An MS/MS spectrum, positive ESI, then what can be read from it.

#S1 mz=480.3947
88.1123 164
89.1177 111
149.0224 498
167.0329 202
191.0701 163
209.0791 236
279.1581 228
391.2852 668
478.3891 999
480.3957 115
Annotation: Ion formula probably C29H52NO4+. What was isolated is the M+2 isotope of that ion. Elutes at 405 s.

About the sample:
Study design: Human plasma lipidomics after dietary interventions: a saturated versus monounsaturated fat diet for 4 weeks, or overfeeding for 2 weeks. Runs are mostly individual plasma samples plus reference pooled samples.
Run details: run type: pooled QC
Data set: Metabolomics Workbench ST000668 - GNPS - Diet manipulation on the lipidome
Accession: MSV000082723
